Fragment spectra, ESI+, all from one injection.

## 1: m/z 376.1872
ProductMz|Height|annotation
70.0654|100|C4H8N+
84.0445|3|
86.0966|4|C5H12N+
98.0599|5|C5H8NO+
116.0704|19|C5H10NO2+
126.0547|2|
136.0757|43|C8H10NO+
201.1232|4|C9H17N2O3+
213.1232|63|C10H17N2O3+
214.1273|4|
233.1283|33|C13H17N2O2+
261.1231|24|C14H17N2O3+
376.1913|6|
[M+H]+ of C19H25N3O5; probably Tyr-Pro-Pro, NC(Cc1ccc(O)cc1)C(=O)N1CCCC1C(=O)N1CCCC1C(=O)O or a near isomer. RT 0.6 min.
Chance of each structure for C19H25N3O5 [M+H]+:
- Tyr-Pro-Pro, NC(Cc1ccc(O)cc1)C(=O)N1CCCC1C(=O)N1CCCC1C(=O)O, p=75%
- none of these, p=25%

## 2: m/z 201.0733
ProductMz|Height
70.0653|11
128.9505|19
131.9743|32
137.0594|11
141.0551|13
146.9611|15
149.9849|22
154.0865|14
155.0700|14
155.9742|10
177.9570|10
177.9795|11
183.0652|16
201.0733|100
Reads as inorganic or metal-containing ion. This scan alone may not settle the call. RT 0.6 min.

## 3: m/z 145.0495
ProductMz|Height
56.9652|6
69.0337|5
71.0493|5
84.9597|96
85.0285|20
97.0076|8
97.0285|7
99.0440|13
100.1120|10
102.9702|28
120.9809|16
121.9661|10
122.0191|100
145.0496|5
Best ion formula, uncertain: C6H9O4+. Some main peaks are unassigned, so the spectrum may be mixed. RT 0.7 min.

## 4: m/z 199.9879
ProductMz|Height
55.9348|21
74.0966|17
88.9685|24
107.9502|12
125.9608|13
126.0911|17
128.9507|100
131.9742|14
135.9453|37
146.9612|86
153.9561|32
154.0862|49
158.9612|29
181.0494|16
Reads as inorganic or metal-containing ion. RT 0.7 min.

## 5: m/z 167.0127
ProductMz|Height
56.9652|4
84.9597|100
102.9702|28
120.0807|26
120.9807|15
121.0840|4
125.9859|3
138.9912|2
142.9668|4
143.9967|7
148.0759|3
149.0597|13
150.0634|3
Reads as calcium adduct ion (CaC5H7N2O2+). RT 0.8 min.

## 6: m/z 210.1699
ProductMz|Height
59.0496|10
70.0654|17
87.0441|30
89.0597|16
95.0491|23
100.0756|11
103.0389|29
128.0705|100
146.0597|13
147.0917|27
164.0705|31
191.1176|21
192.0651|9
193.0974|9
Best ion formula, uncertain: C9H24NO4+. This spectrum alone may not be enough to confirm it. RT 0.5 min.

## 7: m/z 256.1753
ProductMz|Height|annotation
70.0654|4|
89.0597|100|C4H9O2+
107.0702|3|
113.0708|5|
133.0858|60|C6H13O3+
141.0654|2|
151.0963|5|C6H15O4+
177.1120|9|C8H17O4+ loss of C2H9NO2
195.1227|4|
239.1488|53|C10H23O6+ loss of NH3
240.1516|3|
[M+NH4]+ of C10H22O6; probably pentaethylene glycol, OCCOCCOCCOCCOCCO or a near isomer. RT 0.7 min.
Chance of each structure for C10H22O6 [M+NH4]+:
- pentaethylene glycol, OCCOCCOCCOCCOCCO, p=46%
- none of these, p=54%

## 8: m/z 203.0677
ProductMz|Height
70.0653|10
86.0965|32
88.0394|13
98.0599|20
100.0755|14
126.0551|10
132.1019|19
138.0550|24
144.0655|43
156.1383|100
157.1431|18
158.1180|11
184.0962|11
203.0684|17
Small ions: 144.0655 C6H10NO3+, 138.0550 C7H8NO2+, 126.0551 C6H8NO2+, 98.0599 C5H8NO+, 88.0394 C3H6NO2+, 86.0965 C5H12N+, 70.0653 C4H8N+. Commonly read as 86.0965 (leucine or isoleucine immonium), though other structures fit. RT 0.5 min.

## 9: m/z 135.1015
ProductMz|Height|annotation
55.0546|2|
56.9653|5|
59.0496|16|C3H7O+ loss of C3H8O2
73.0650|100|C4H9O+ from *CCOCC
74.0238|3|
74.0684|3|
88.0394|3|
89.0597|15|C4H9O2+ loss of C2H6O
91.0542|2|
107.0854|3|
[M+H]+ of C6H14O3, probably 2-(2-Ethoxyethoxy)ethanol, CCOCCOCCO. Likely class: Organooxygen compounds. RT 0.7 min.
Chance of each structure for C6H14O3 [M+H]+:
- 2-(2-Ethoxyethoxy)ethanol, CCOCCOCCO, p=80%
- none of these, p=20%

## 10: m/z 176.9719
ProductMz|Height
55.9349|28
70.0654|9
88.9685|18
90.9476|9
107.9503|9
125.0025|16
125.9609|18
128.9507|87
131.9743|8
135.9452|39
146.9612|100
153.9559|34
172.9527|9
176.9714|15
Reads as inorganic or metal-containing ion. RT 0.6 min.

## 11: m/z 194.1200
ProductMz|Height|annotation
58.0655|15|C3H8N+
84.9596|6|
87.0439|4|C4H7O2+
89.0597|13|
101.0597|4|C5H9O2+ loss of C6H7N
107.0489|4|C7H7O+ loss of C4H9NO
135.0439|58|C8H7O2+ loss of C3H9N
149.0596|5|C9H9O2+ loss of C2H7N
170.9731|4|
176.1073|2|
176.9715|2|
177.1021|4|
188.9246|5|
194.1174|100|C11H16NO2+ (precursor)
C11H16NO2+; most likely C11H15NO2 as [M+H]+. No structure assigned. RT 0.6 min.
Chance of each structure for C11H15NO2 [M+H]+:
- Butyl 4-aminobenzoate, CCCCOC(=O)c1ccc(N)cc1, p=20%
- pentyl pyridine-4-carboxylate, CCCCCOC(=O)c1ccncc1, p=4%
- none of these, p=76%

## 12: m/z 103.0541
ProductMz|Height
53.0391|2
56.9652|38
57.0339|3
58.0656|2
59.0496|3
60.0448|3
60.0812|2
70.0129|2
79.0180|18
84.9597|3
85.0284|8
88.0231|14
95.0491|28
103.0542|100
Best ion formula, uncertain: C8H7+. Another ion of the same compound would help confirm this. RT 0.5 min.

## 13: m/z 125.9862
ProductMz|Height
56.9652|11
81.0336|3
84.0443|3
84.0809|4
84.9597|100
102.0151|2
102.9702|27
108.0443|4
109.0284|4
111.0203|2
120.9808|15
Reads as calcium adduct ion (CaC3H4NO2+). RT 0.6 min.

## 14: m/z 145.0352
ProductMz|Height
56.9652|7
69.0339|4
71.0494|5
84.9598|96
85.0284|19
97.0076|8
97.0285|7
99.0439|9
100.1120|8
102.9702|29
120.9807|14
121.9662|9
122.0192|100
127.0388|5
Small ions: 97.0285 C5H5O2+, 85.0284 C4H5O2+. RT 0.7 min.

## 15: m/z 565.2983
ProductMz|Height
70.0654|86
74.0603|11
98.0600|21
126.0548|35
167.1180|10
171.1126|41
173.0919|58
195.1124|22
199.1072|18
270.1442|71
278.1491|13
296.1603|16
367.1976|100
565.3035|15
Small ions: 173.0919 C7H13N2O3+, 167.1180 C9H15N2O+, 98.0600 C5H8NO+, 74.0603 C3H8NO+, 70.0654 C4H8N+. Commonly read as 70.0654 (proline immonium), though other structures fit. RT 0.6 min.

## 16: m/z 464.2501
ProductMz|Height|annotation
70.0654|61|C4H8N+
98.0601|9|C5H8NO+
116.0705|12|C5H10NO2+
126.0549|15|C6H8NO2+
127.0865|71|C6H11N2O+
155.0815|100|C7H11N2O2+
195.1127|14|C10H15N2O2+
213.1233|56|C10H17N2O3+
224.1393|5|C11H18N3O2+
252.1339|28|C12H18N3O3+
270.1434|5|C12H20N3O4+
310.1753|72|C15H24N3O4+
349.1869|10|C17H25N4O4+
464.2507|11|C22H34N5O6+ (precursor)
[M+H]+ of C22H33N5O6; probably NCC(=O)N1CCCC1C(=O)N1CCCC1C(=O)N1CCCC1C(=O)N1CCCC1C(=O)O or a near isomer. RT 0.5 min.
Chance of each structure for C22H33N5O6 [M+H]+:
- NCC(=O)N1CCCC1C(=O)N1CCCC1C(=O)N1CCCC1C(=O)N1CCCC1C(=O)O, p=75%
- none of these, p=25%

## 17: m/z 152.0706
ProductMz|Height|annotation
56.9652|4|
59.0495|5|C3H7O+ loss of C5H3NO
91.0542|18|C7H7+ loss of CH3NO2
107.0490|4|C7H7O+ loss of CH3NO
107.0853|3|
110.0600|96|C6H8NO+ loss of C2H2O
111.0440|14|C6H7O2+ loss of C2H3N
111.0634|3|
111.9682|4|
117.0697|11|
119.0176|3|
128.0212|5|
134.0600|5|C8H8NO+ loss of H2O
152.0705|100|C8H10NO2+ (precursor)
C8H10NO2+; most likely C8H9NO2 as [M+H]+. No structure assigned. RT 0.6 min.
Chance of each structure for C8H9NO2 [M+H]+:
- Acetaminophen, CC(=O)Nc1ccc(O)cc1, p=23%
- 3-Acetamidophenol, CC(=O)Nc1cccc(O)c1, p=13%
- N-(6-oxocyclohexa-1,4-dien-1-yl)acetamide, CC(=O)NC1=CCC=CC1=O, p=3%
- none of these, p=61%

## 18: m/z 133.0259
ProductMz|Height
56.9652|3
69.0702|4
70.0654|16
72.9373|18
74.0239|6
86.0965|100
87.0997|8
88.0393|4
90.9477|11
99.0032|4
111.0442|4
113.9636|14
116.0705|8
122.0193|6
Small ions: 74.0239 C2H4NO2+. RT 0.6 min.

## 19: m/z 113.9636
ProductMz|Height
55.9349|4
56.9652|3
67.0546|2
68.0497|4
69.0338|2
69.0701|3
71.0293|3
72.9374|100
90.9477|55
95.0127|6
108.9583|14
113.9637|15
Reads as iron adduct ion (FeC2H4NO+). RT 0.7 min.

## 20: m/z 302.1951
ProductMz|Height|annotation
62.0603|3|
70.0653|18|C4H8N+
72.0811|4|C4H10N+
81.0699|4|C6H9+
84.0445|3|
84.0811|7|C5H10N+
86.0964|13|C5H12N+
101.0232|2|
102.0913|100|C5H12NO+
116.0706|4|C5H10NO2+
123.1168|21|C9H15+
128.1068|2|
213.1614|2|
302.1954|59|C15H28NO5+ (precursor)
[M+H]+ of C15H27NO5; best candidate, uncertain: CC1(C)CC(OC(=O)CCC(=O)O)CC(C)(C)N1CCO. RT 0.7 min.
Chance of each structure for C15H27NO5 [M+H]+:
- CC1(C)CC(OC(=O)CCC(=O)O)CC(C)(C)N1CCO, p=62%
- CC1(C)CC(O)CC(C)(C)N1CCOC(=O)CCC(=O)O, p=5%
- CCON1C(C)(C)CC(OC(=O)CCC(=O)O)CC1(C)C, p=4%
- CC(O)N1C(C)(C)CC(OC(=O)CCC(=O)O)CC1(C)C, p=3%
- none of these, p=26%

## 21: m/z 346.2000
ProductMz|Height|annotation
70.0654|26|C4H8N+
72.0811|5|C4H10N+
84.0444|3|
84.0809|14|C5H10N+
86.0965|8|C5H12N+
116.0705|56|C5H10NO2+
126.0913|100|C7H12NO+
143.1181|5|
185.1285|4|
185.1649|5|
189.1237|8|
213.1236|17|
231.1340|27|
259.0789|6|
Best ion formula, uncertain: C20H28NO4+. Likely class: Carboxylic acids and derivatives. RT 0.5 min.

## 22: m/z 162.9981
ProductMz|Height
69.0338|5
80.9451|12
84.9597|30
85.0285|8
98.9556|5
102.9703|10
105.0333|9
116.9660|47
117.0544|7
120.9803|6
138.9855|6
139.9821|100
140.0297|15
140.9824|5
Reads as inorganic or metal-containing ion. This scan alone may not settle the call. RT 0.7 min.

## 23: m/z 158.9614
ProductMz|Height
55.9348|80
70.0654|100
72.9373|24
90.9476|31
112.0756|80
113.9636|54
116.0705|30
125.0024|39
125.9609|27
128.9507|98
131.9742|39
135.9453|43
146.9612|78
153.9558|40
Reads as iron adduct ion (FeC3H5NO3+). RT 0.6 min.

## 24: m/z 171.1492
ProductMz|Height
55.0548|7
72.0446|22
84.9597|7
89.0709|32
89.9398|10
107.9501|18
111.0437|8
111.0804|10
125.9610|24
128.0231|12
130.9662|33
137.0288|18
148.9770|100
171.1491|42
Best ion formula, uncertain: C9H19N2O+. This scan alone may not settle the call. Some main peaks are unassigned, so the spectrum may be mixed. RT 0.6 min.

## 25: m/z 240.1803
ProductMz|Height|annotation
70.0654|6|
84.0444|2|
84.0808|2|
89.0597|61|C4H9O2+
107.0703|7|C4H11O3+ from *OCCOCCO
124.0392|7|
133.0858|33|
151.0963|5|C6H15O4+ from *OCCOCCOCCO
177.1127|7|C8H17O4+ loss of C2H9NO
194.0809|8|
195.1227|100|C8H19O5+ loss of C2H7N
196.1255|3|
222.0763|3|
223.0609|2|
[M+NH4]+ of C10H22O5, probably 3,6,9,12-Tetraoxatetradecan-1-ol, CCOCCOCCOCCOCCO. Likely class: Organooxygen compounds. RT 0.5 min.
Chance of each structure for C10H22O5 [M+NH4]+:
- 3,6,9,12-Tetraoxatetradecan-1-ol, CCOCCOCCOCCOCCO, p=72%
- none of these, p=28%

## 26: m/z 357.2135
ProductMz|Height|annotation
70.0654|100|C4H8N+
116.0705|11|C5H10NO2+
197.0920|24|C9H13N2O3+
213.1233|82|C10H17N2O3+
214.1268|5|
312.1549|8|C14H22N3O5+ loss of C2H7N
Best ion formula, uncertain: C16H29N4O5+. RT 0.8 min.
Chance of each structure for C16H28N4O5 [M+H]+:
- NCC(O)CCC(N)C(=O)N1CCCC1C(=O)N1CCCC1C(=O)O (in silico), p=17%
- none of these, p=83%

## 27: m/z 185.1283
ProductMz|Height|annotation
84.9597|9|
98.0599|7|C5H8NO+ loss of C4H9NO
100.0756|7|C5H10NO+ loss of C4H7NO
125.1072|25|C7H13N2+ loss of C2H4O2
126.0913|100|C7H12NO+ loss of C2H5NO
127.0947|3|
143.1178|14|C7H15N2O+ loss of C2H2O
162.0072|2|
167.0339|3|
185.1284|17|C9H17N2O2+ (precursor)
C9H17N2O2+; most likely C9H16N2O2 as [M+H]+. No structure assigned. RT 0.6 min.
Chance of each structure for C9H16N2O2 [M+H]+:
- N-[3-(2-oxopyrrolidin-1-yl)propyl]acetamide, CC(=O)NCCCN1CCCC1=O, p=44%
- none of these, p=56%

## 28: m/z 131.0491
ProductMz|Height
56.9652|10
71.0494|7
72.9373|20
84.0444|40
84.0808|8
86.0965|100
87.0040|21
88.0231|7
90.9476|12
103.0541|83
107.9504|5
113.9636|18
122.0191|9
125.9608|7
Neutral losses: CO to 103.0541. Small ions: 103.0541 C8H7+, 84.0808 C5H10N+. RT 0.5 min.

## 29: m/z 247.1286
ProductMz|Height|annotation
72.0809|23|C4H10N+
86.0964|100|C5H12N+
88.0393|55|C3H6NO2+
116.0704|20|C5H10NO2+
118.0861|20|C5H12NO2+
130.0499|19|C5H8NO3+
132.1019|76|C6H14NO2+
141.1021|30|C7H13N2O+
162.0219|78|
166.0864|29|C9H12NO2+ loss of CH7NO3
187.1068|16|C8H15N2O3+ loss of C2H4O2
201.1232|64|C9H17N2O3+ loss of CH2O2
212.0918|26|C10H14NO4+ loss of H2O + NH3
215.0891|78|
C10H19N2O5+; most likely C10H18N2O5 as [M+H]+. No structure assigned. Likely class: Carboxylic acids and derivatives. RT 0.6 min.
Chance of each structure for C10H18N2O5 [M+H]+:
- aspartylleucine, CC(C)CC(NC(=O)C(N)CC(=O)O)C(=O)O, p=30%
- Asp-Ile, CCC(C)C(NC(=O)C(N)CC(=O)O)C(=O)O, p=23%
- none of these, p=47%

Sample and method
Organism: Homo sapiens
Instrument: Q Exactive
Preparation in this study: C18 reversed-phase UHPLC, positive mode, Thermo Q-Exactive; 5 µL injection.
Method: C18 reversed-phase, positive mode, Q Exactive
Time: 10:00
Dataset: SEED - - part 1 Jan 2018
Keywords: SEED, Human
Repository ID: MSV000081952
